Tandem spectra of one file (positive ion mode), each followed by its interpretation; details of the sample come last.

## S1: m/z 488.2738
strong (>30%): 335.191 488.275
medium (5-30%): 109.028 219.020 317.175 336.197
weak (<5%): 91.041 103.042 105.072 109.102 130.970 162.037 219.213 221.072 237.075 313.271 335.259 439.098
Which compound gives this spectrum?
Fragments with one fitting formula: 109.102 C8H13+. RT 673 s.

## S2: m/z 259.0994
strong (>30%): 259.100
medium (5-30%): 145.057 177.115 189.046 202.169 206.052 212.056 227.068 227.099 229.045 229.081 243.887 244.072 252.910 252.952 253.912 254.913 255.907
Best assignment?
No annotation. RT 674 s.

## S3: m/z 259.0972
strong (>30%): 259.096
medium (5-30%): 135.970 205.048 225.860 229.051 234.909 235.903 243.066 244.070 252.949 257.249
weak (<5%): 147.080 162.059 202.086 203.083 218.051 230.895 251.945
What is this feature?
Tentative composition C15H15O4+. RT 674 s.

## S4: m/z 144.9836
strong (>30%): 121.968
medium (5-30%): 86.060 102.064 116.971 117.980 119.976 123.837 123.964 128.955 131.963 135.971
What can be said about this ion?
Likely inorganic or metal-containing ion. This scan alone may not settle the call. RT 674 s.

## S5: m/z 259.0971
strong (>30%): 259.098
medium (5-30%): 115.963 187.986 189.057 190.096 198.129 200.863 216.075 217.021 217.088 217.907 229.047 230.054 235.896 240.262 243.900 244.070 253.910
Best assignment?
Ion formula C15H15O4+; adduct and structure open. This scan alone may not settle the call. RT 677 s.

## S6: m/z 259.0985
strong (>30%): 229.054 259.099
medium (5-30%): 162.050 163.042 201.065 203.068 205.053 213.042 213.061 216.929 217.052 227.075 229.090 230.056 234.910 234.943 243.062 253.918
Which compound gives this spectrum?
Ion formula C15H15O4+; adduct and structure open. This scan alone may not settle the call. RT 678 s.

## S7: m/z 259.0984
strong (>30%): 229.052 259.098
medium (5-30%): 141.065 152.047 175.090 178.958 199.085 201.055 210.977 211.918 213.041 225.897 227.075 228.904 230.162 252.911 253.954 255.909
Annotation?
Ion formula C15H15O4+; adduct and structure open. This scan alone may not settle the call. Much of the strong signal is not assigned to this ion. RT 679 s.

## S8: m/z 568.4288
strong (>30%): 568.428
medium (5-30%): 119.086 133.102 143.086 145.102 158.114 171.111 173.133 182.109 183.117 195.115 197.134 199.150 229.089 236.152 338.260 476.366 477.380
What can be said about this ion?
Fragments with one fitting formula: 173.133 C13H17+, 145.102 C11H13+, 143.086 C11H11+, 133.102 C10H13+, 119.086 C9H11+. RT 682 s.

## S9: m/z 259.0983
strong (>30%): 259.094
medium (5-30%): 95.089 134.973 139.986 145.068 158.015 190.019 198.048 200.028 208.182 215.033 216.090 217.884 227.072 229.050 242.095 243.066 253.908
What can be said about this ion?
Ion formula C15H15O4+; adduct and structure open. This scan alone may not settle the call. RT 683 s.

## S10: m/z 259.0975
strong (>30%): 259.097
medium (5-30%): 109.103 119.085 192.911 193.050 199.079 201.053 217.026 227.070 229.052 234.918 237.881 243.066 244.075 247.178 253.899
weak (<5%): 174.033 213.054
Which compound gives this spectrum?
Tentative composition C15H15O4+. RT 683 s.

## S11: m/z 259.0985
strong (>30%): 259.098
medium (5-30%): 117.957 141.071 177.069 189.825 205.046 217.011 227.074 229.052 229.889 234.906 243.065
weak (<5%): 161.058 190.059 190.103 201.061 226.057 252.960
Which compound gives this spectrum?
Ion formula C15H15O4+; adduct and structure open. This scan alone may not settle the call. RT 684 s.

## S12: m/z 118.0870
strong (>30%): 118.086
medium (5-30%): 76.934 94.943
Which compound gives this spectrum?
Tentative composition C5H12NO2+. RT 686 s.

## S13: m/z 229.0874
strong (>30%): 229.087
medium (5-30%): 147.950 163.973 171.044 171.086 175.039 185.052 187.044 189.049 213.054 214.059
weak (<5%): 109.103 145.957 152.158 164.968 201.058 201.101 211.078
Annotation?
Ion formula C14H13O3+; adduct and structure open. This scan alone may not settle the call. RT 687 s.

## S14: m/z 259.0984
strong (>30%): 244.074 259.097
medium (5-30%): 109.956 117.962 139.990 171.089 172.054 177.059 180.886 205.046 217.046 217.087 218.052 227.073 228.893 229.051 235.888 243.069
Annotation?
Ion formula C15H15O4+; adduct and structure open. This scan alone may not settle the call. RT 687 s.

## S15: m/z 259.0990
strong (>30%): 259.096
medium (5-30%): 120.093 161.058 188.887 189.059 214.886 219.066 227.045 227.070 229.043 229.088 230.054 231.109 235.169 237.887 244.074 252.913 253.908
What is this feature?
Ion formula C15H15O4+; adduct and structure open. This scan alone may not settle the call. RT 688 s.

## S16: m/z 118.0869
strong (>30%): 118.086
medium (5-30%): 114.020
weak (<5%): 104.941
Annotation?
Ion formula C5H12NO2+; adduct and structure open. This scan alone may not settle the call. RT 689 s.

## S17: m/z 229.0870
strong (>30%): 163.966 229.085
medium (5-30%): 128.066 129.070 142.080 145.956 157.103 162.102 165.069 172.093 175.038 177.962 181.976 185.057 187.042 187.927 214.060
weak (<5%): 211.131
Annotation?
Ion formula C14H13O3+; adduct and structure open. This scan alone may not settle the call. RT 689 s.

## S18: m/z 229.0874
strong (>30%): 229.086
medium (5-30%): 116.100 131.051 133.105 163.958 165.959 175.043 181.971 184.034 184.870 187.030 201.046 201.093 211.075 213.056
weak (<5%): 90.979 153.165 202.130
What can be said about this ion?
Ion formula C14H13O3+; adduct and structure open. This scan alone may not settle the call. RT 690 s.

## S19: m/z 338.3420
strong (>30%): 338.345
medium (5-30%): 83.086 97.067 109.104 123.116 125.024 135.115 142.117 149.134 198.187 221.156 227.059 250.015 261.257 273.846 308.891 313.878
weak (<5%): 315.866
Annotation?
Tentative composition C22H44NO+. RT 690 s.

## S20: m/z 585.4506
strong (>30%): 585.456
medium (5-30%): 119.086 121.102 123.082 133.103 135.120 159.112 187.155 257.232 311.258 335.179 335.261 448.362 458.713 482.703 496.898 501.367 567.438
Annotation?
Tentative composition C37H61O5+. RT 690 s.

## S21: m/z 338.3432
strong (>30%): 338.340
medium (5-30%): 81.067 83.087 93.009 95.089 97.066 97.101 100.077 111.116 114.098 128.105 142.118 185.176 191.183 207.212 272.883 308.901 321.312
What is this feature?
Tentative composition C22H44NO+. RT 691 s.

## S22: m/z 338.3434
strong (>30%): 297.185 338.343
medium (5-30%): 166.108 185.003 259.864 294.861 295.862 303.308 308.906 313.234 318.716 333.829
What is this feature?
Tentative composition C22H44NO+. This scan alone may not settle the call. RT 692 s.

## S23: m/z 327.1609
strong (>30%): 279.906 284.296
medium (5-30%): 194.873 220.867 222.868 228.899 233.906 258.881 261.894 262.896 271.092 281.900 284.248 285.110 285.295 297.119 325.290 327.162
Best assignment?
Tentative composition C20H23O4+. This scan alone may not settle the call. Much of the strong signal is not assigned to this ion. RT 693 s.

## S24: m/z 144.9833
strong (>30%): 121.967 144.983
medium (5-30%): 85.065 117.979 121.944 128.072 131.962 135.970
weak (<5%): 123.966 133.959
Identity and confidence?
Likely inorganic or metal-containing ion. This scan alone may not settle the call. RT 693 s.

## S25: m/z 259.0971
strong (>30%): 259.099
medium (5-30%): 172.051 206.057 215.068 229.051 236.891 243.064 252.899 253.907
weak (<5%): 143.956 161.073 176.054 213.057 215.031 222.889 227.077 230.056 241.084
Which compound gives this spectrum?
Tentative composition C15H15O4+. RT 695 s.

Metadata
Organism: Citrus sinensis
MS platform: maXis 4G
Preparation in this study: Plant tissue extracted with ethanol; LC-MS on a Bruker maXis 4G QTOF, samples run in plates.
Sample metadata: material: Leaf; health: Sick; strain: Hamlin; hlb disease rating: 3.5; genotype: rootstock: Swingle
Data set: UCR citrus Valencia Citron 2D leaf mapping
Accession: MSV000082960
